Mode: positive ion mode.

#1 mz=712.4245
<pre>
70.065 96 "C4H8N+"
86.097 52 "C5H12N+"
102.055 9 "C4H8NO2+"
127.087 15 "C6H11N2O+"
155.082 91 "C7H11N2O2+"
187.072 8 "C7H11N2O4+"
197.129 9 "C10H17N2O2+"
199.181 8 "C11H23N2O+"
203.139 9 "C9H19N2O3+"
215.139 7 "C10H19N2O3+"
243.134 8 "C11H19N2O4+"
256.129 16 "C11H18N3O4+"
284.124 100 "C12H18N3O5+"
300.155 8 "C13H22N3O5+"
369.214 12
397.208 33
486.256 69 "C21H36N5O8+"
487.260 8
</pre>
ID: Ion C33H58N7O10+, likely [M+H]+ of C33H57N7O10; structure open. Elutes at 183 s.

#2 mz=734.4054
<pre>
70.065 100 "C4H8N+"
72.081 36 "C4H10N+"
84.081 30 "C5H10N+"
86.097 97 "C5H12N+"
101.071 13 "C4H9N2O+"
102.055 14 "C4H8NO2+"
104.053 23
110.071 37 "C5H8N3+"
120.081 39 "C8H10N+"
129.102 32 "C6H13N2O+"
136.076 49 "C8H10NO+"
166.061 18 "C7H8N3O2+"
207.124 18 "C10H15N4O+"
235.120 68 "C11H15N4O2+"
421.244 23
504.282 27
550.284 20
734.407 67 "C33H57N7NaO10+ precursor"
</pre>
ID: Ion C33H57N7NaO10+, likely [M+Na]+ of C33H57N7O10; structure open. This ion alone may not settle the call. Elutes at 183 s.

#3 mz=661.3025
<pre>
70.065 73 "C4H8N+"
72.081 46 "C4H10N+"
74.060 13 "C3H8NO+"
84.044 24 "C4H6NO+"
84.081 29 "C5H10N+"
86.097 100 "C5H12N+"
101.071 9 "C4H9N2O+"
102.055 13 "C4H8NO2+"
110.071 21 "C5H8N3+"
120.081 24 "C8H10N+"
129.102 21 "C6H13N2O+"
136.076 15 "C8H10NO+"
159.092 20 "C10H11N2+"
173.129 11 "C8H17N2O2+"
215.139 10 "C10H19N2O3+"
398.206 13 "C20H29N3NaO4+"
455.227 10
661.305 22 "C30H46N4NaO11+ precursor"
</pre>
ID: Best ion formula, uncertain: C30H46N4NaO11+. This scan alone may not settle the call. Elutes at 184 s.
Chance of each structure for C30H46N4O11 [M+Na]+: CC(C)CC(NC(=O)C(NCC(=O)C(O)C(O)C(O)CO)C(C)O)C(=O)NC(Cc1ccccc1)C(=O)N1CCCC1C(=O)O (in silico) (0.06) | CC(C)CC(NC(=O)C1CCCN1C(=O)C(NCC(=O)C(O)C(O)C(O)CO)C(C)O)C(=O)NC(Cc1ccccc1)C(=O)O (in silico) (0.05) | not listed (0.89)

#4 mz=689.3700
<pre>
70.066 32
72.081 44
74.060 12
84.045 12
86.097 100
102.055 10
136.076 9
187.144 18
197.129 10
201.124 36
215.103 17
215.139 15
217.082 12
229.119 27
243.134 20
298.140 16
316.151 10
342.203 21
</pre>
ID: By mass alone: 136.076 C8H10NO+, 102.055 C4H8NO2+, 86.097 C5H12N+, 84.045 C4H6NO+, 74.060 C3H8NO+, 72.081 C4H10N+, 70.066 C4H8N+. Commonly read as 86.097 (leucine or isoleucine immonium), 70.066 (proline immonium), though other structures fit. Candidate ion formulas, none certain: C29H57N2O16+, score 0.15. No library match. Elutes at 185 s.

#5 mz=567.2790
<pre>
60.045 11 "C2H6NO+"
70.066 83 "C4H8N+"
72.081 28 "C4H10N+"
84.045 12 "C4H6NO+"
84.081 10 "C5H10N+"
86.097 100 "C5H12N+"
102.055 8 "C4H8NO2+"
110.072 12 "C5H8N3+"
120.081 81 "C8H10N+"
121.084 14
127.087 25 "C6H11N2O+"
129.102 10 "C6H13N2O+"
143.118 34 "C7H15N2O+"
155.082 25 "C7H11N2O2+"
169.134 13 "C9H17N2O+"
171.113 7 "C8H15N2O2+"
197.128 7 "C10H17N2O2+"
252.135 8 "C12H18N3O3+"
</pre>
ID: Best ion formula, uncertain: C28H40N4NaO7+. This ion alone may not settle the call. Elutes at 185 s.

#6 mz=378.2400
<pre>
70.065 9 "C4H8N+"
72.081 67 "C4H10N+"
86.097 100 "C5H12N+"
110.071 4 "C5H8N3+"
120.081 47 "C8H10N+"
166.086 7 "C9H12NO2+"
185.165 60 "C10H21N2O+ (C10H11NO3 lost)"
213.160 20 "C11H21N2O2+ (C9H11NO2 lost)"
219.149 4 "C13H19N2O+ (C7H13NO3 lost)"
233.165 17 "C14H21N2O+ (C6H11NO3 lost)"
279.170 7 "C15H23N2O3+ (C5H9NO lost)"
</pre>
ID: [M+H]+ of C20H31N3O4; a weak lead is Val-Ile-Phe, CCC(C)C(NC(=O)C(N)C(C)C)C(=O)NC(Cc1ccccc1)C(=O)O or something close to it. Class: Polypeptides. Elutes at 185 s.
Chance of each structure for C20H31N3O4 [M+H]+: Val-Leu-Phe, CC(C)CC(NC(=O)C(N)C(C)C)C(=O)NC(Cc1ccccc1)C(=O)O (0.19) | Val-Ile-Phe, CCC(C)C(NC(=O)C(N)C(C)C)C(=O)NC(Cc1ccccc1)C(=O)O (0.08) | not listed (0.73)

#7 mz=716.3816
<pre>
70.065 29 "C4H8N+"
72.081 14 "C4H10N+"
84.045 7 "C4H6NO+"
86.097 100 "C5H12N+"
102.055 7 "C4H8NO2+"
110.071 5 "C5H8N3+"
120.081 6 "C8H10N+"
129.102 5 "C6H13N2O+"
143.118 6 "C7H15N2O+"
185.128 7 "C9H17N2O2+"
201.087 6 "C8H13N2O4+"
215.140 5 "C10H19N2O3+"
229.119 8 "C10H17N2O4+"
244.093 8 "C9H14N3O5+"
258.146 4
286.139 17 "C12H20N3O5+"
399.224 5
603.323 5
</pre>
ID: Ion C31H54N7O12+, likely [M+H]+ of C31H53N7O12; structure open. This scan alone may not settle the call. Elutes at 186 s.

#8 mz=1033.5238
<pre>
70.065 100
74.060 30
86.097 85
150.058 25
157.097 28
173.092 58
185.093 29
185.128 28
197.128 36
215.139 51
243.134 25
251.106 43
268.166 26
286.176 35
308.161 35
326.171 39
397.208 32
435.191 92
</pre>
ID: By mass alone: 173.092 C7H13N2O3+, 157.097 C7H13N2O2+, 86.097 C5H12N+, 74.060 C3H8NO+, 70.065 C4H8N+. Commonly read as 86.097 (leucine or isoleucine immonium), 70.065 (proline immonium), though other structures fit. No confident formula. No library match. Elutes at 186 s.

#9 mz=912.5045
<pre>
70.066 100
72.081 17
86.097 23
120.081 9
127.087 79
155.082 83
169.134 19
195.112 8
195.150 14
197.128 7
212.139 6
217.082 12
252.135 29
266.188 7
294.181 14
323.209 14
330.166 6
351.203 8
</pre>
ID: By mass alone: 169.134 C9H17N2O+, 155.082 C7H11N2O2+, 127.087 C6H11N2O+, 120.081 C8H10N+, 86.097 C5H12N+, 72.081 C4H10N+, 70.066 C4H8N+. Commonly read as 86.097 (leucine or isoleucine immonium), 70.066 (proline immonium), though other structures fit. No confident formula. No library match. Elutes at 187 s.

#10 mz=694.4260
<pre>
70.066 54 "C4H8N+"
72.081 41 "C4H10N+"
84.045 19 "C4H6NO+"
84.081 13 "C5H10N+"
86.097 100 "C5H12N+"
102.055 15 "C4H8NO2+"
110.071 91 "C5H8N3+"
120.081 30 "C8H10N+"
129.102 10 "C6H13N2O+"
136.076 14 "C8H10NO+"
159.092 10 "C10H11N2+"
178.134 19 "C10H16N3+"
223.155 40 "C11H19N4O+"
242.150 15 "C11H20N3O3+"
251.150 37 "C12H19N4O2+"
361.200 31
379.209 9
492.289 5 "C18H38N9O7+"
</pre>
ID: Ion C32H56N9O8+, likely [M+H]+ of C32H55N9O8; structure open. Elutes at 187 s.

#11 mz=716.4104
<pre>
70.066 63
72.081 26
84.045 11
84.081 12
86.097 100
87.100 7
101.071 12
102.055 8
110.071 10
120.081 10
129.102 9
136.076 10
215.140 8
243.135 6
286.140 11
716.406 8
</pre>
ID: By mass alone: 136.076 C8H10NO+, 129.102 C6H13N2O+, 120.081 C8H10N+, 110.071 C5H8N3+, 102.055 C4H8NO2+, 101.071 C4H9N2O+, 86.097 C5H12N+, 84.081 C5H10N+, 84.045 C4H6NO+, 72.081 C4H10N+, 70.066 C4H8N+. Commonly read as 86.097 (leucine or isoleucine immonium), 70.066 (proline immonium), though other structures fit. No confident formula. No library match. Elutes at 188 s.

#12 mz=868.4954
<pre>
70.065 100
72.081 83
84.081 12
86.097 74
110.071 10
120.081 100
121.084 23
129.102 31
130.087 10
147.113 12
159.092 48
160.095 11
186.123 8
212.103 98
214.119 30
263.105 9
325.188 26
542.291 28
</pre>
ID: By mass alone: 159.092 C10H11N2+, 147.113 C6H15N2O2+, 130.087 C6H12NO2+, 129.102 C6H13N2O+, 120.081 C8H10N+, 110.071 C5H8N3+, 86.097 C5H12N+, 84.081 C5H10N+, 72.081 C4H10N+, 70.065 C4H8N+. Commonly read as 159.092 (tryptophan immonium), 120.081 (phenylalanine immonium), 86.097 (leucine or isoleucine immonium), though other structures fit. No confident formula. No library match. Elutes at 188 s.

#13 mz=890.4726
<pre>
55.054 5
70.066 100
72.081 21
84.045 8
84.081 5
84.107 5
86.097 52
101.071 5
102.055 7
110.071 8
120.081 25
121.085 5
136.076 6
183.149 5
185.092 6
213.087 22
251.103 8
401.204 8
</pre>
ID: By mass alone: 136.076 C8H10NO+, 120.081 C8H10N+, 110.071 C5H8N3+, 102.055 C4H8NO2+, 101.071 C4H9N2O+, 86.097 C5H12N+, 84.081 C5H10N+, 84.045 C4H6NO+, 72.081 C4H10N+, 70.066 C4H8N+. Commonly read as 120.081 (phenylalanine immonium), 86.097 (leucine or isoleucine immonium), 70.066 (proline immonium), though other structures fit. No confident formula. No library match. Elutes at 188 s.

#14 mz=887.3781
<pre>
70.065 57 "C4H8N+"
72.081 16 "C4H10N+"
84.045 7 "C4H6NO+"
86.097 68 "C5H12N+"
120.081 100 "C8H10N+"
136.076 15 "C8H10NO+"
183.114 6 "C9H15N2O2+"
201.124 15 "C9H17N2O3+"
203.067 6 "C7H11N2O5+"
207.113 31 "C11H15N2O2+"
217.098 6 "C12H13N2O2+"
217.118 13 "C9H17N2O4+"
235.109 21 "C12H15N2O3+"
263.103 24
320.124 15 "C15H18N3O5+"
332.124 13 "C16H18N3O5+"
350.134 7
</pre>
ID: Ion C40H55N8O15+, likely [M+H]+ of C40H54N8O15; structure open. Elutes at 189 s.

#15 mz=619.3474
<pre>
70.066 99 "C4H8N+"
72.081 34 "C4H10N+"
84.045 14 "C4H6NO+"
86.097 100 "C5H12N+"
102.055 12 "C4H8NO2+"
104.053 10
110.071 16 "C5H8N3+"
120.081 43 "C8H10N+"
129.102 12 "C6H13N2O+"
136.076 14 "C8H10NO+"
167.082 15 "C8H11N2O2+"
177.055 15 "C10H9O3+"
185.093 20 "C8H13N2O3+"
201.124 11 "C9H17N2O3+"
215.140 11
217.134 16 "C13H17N2O+"
245.130 16
314.148 12
</pre>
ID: Ion C30H47N6O8+, likely [M+H]+ of C30H46N6O8; structure open. Elutes at 190 s.
Chance of each structure for C30H46N6O8 [M+H]+: CC(C)CC(NC(=O)C(CO)NC(=O)C1CCCN1C(=O)C(N)Cc1ccccc1)C(=O)NC(C(=O)NCC(=O)O)C(C)C (in silico) (0.10) | CCC(C)C(NC(=O)C(CO)NC(=O)C1CCCN1C(=O)C(N)Cc1ccccc1)C(=O)NC(C(=O)NCC(=O)O)C(C)C (in silico) (0.03) | not listed (0.87)

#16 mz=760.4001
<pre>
72.081 100 "C4H10N+"
86.097 68 "C5H12N+"
143.082 24 "C6H11N2O2+"
143.118 15 "C7H15N2O+"
159.092 72 "C10H11N2+"
183.149 18 "C10H19N2O+"
198.088 15 "C8H12N3O3+"
211.144 30 "C11H19N2O2+"
216.098 15 "C8H14N3O4+"
226.119 15 "C10H16N3O3+"
242.150 17 "C11H20N3O3+"
245.092 48 "C13H13N2O3+"
258.145 24 "C11H20N3O4+"
262.119 29 "C13H16N3O3+"
269.125 22
329.183 16
400.219 30
499.288 20 "C22H39N6O7+"
</pre>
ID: Ion C35H54N9O10+, likely [M+H]+ of C35H53N9O10; structure open. Class: Polypeptides. Elutes at 191 s.

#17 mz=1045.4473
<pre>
70.065 7 "C4H8N+"
86.097 45 "C5H12N+"
120.081 100 "C8H10N+"
121.084 7
175.072 6 "C6H11N2O4+"
201.124 8 "C9H17N2O3+"
207.113 37 "C11H15N2O2+"
217.097 8 "C12H13N2O2+"
235.109 15 "C12H15N2O3+"
263.103 9 "C13H15N2O4+"
320.090 4 "C15H10N7O2+"
320.125 17
332.126 17 "C17H14N7O+"
350.138 9
407.152 6
705.869 5
877.238 6
900.563 7
</pre>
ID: Best ion formula, uncertain: C46H65N10O18+. Elutes at 191 s.

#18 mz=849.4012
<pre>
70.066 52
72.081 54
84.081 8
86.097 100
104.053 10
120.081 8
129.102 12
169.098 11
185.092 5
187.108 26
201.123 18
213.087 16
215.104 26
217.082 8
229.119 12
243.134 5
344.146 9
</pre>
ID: By mass alone: 169.098 C8H13N2O2+, 129.102 C6H13N2O+, 120.081 C8H10N+, 86.097 C5H12N+, 84.081 C5H10N+, 72.081 C4H10N+, 70.066 C4H8N+. Commonly read as 86.097 (leucine or isoleucine immonium), 70.066 (proline immonium), though other structures fit. No confident formula. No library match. Elutes at 191 s.

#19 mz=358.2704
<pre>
86.097 100 "C5H12N+"
199.181 43 "C11H23N2O+ (C7H13NO3 lost)"
227.176 15 "C12H23N2O2+ (C6H13NO2 lost)"
245.186 6 "C12H25N2O3+ (C6H11NO lost)"
</pre>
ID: Ion C18H36N3O4+, likely [M+H]+ of C18H35N3O4; structure open. Elutes at 192 s.
Chance of each structure for C18H35N3O4 [M+H]+: Leu-leu-leu, CC(C)CC(N)C(=O)NC(CC(C)C)C(=O)NC(CC(C)C)C(=O)O (0.15) | Ile-Ile-Ile, CCC(C)C(N)C(=O)NC(C(=O)NC(C(=O)O)C(C)CC)C(C)CC (0.04) | not listed (0.81)

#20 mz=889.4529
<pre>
70.066 35 "C4H8N+"
72.081 14 "C4H10N+"
74.060 5 "C3H8NO+"
84.045 14 "C4H6NO+"
86.097 100 "C5H12N+"
102.055 12 "C4H8NO2+"
120.081 14 "C8H10N+"
129.102 6 "C6H13N2O+"
136.076 6 "C8H10NO+"
143.118 15 "C7H15N2O+"
171.113 12 "C8H15N2O2+"
187.072 11 "C7H11N2O4+"
215.139 41 "C10H19N2O3+"
217.082 20 "C8H13N2O5+"
243.134 28 "C11H19N2O4+"
245.078 6
300.156 27
385.246 6
</pre>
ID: Best ion formula, uncertain: C38H65N8O16+. Elutes at 192 s.

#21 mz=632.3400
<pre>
70.066 61 "C4H8N+"
72.081 52 "C4H10N+"
84.045 14 "C4H6NO+"
84.081 11 "C5H10N+"
86.097 100 "C5H12N+"
101.071 9 "C4H9N2O+"
102.055 13 "C4H8NO2+"
110.072 16 "C5H8N3+"
120.081 20 "C8H10N+"
129.102 12 "C6H13N2O+"
136.076 16 "C8H10NO+"
159.092 19 "C10H11N2+"
159.113 34 "C7H15N2O2+"
187.108 28 "C8H15N2O3+"
201.124 18 "C9H17N2O3+"
229.118 10 "C10H17N2O4+"
255.150 12 "C16H19N2O+"
272.176 19 "C16H22N3O+"
</pre>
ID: [M+H]+ of C30H45N7O8; a weak lead is CCC(C)C(NC(=O)C(CC(C)C)NC(=O)C(Cc1c[nH]c2ccccc12)NC(=O)C(N)CO)C(=O)NC(CC(N)=O)C(=O)O or something close to it. Elutes at 192 s.

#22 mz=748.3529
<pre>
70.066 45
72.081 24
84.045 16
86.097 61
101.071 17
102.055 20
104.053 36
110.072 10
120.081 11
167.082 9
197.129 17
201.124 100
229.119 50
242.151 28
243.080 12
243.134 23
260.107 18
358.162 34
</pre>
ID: By mass alone: 167.082 C8H11N2O2+, 120.081 C8H10N+, 110.072 C5H8N3+, 102.055 C4H8NO2+, 101.071 C4H9N2O+, 86.097 C5H12N+, 84.045 C4H6NO+, 72.081 C4H10N+, 70.066 C4H8N+. Commonly read as 86.097 (leucine or isoleucine immonium), 84.045 (glutamate or glutamine fragment), 70.066 (proline immonium), though other structures fit. No confident formula. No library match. Elutes at 192 s.

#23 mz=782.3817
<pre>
56.050 6 "C3H6N+"
70.066 85 "C4H8N+"
71.069 5
72.081 31 "C4H10N+"
84.044 5 "C4H6NO+"
84.081 8 "C5H10N+"
86.097 100 "C5H12N+"
102.055 16 "C4H8NO2+"
110.072 25 "C5H8N3+"
120.082 26 "C8H10N+"
127.086 6 "C6H11N2O+"
129.102 7 "C6H13N2O+"
136.077 10 "C8H10NO+"
157.134 8 "C8H17N2O+"
173.130 5
380.192 15
493.278 16
782.372 38
</pre>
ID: Best ion formula, uncertain: C35H53N9NaO10+. This ion alone may not settle the call. Elutes at 192 s.

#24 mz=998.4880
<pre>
70.065 39 "C4H8N+"
72.081 60 "C4H10N+"
74.060 13 "C3H8NO+"
86.097 14 "C5H12N+"
101.071 9 "C4H9N2O+"
104.053 40 "C4H10NS+"
145.098 49 "C6H13N2O2+"
173.092 41 "C7H13N2O3+"
173.128 100 "C8H17N2O2+"
183.113 13
187.108 12 "C8H15N2O3+"
201.123 69 "C9H17N2O3+"
215.103 9
247.075 24
284.162 36
302.171 14
318.113 11
355.198 11
</pre>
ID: Ion C44H72N9O15S+, likely [M+H]+ of C44H71N9O15S; structure open. This scan alone may not settle the call. Elutes at 193 s.

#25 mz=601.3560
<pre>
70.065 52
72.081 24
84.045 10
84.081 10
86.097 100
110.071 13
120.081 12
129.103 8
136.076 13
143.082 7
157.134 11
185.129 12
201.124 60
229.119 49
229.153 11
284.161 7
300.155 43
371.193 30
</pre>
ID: By mass alone: 157.134 C8H17N2O+, 143.082 C6H11N2O2+, 136.076 C8H10NO+, 129.103 C6H13N2O+, 120.081 C8H10N+, 110.071 C5H8N3+, 86.097 C5H12N+, 84.081 C5H10N+, 84.045 C4H6NO+, 72.081 C4H10N+, 70.065 C4H8N+. Commonly read as 86.097 (leucine or isoleucine immonium), 70.065 (proline immonium), though other structures fit. Candidate ion formulas, none certain: C27H49N6O9+, score 0.50. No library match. Elutes at 195 s.

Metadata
Organism or sample type: Mus musculus
MS platform: Q Exactive
Extract: methanol-water (1:1)
Method: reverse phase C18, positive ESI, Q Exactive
Study: ABX 3D Mouse Plates 1-16
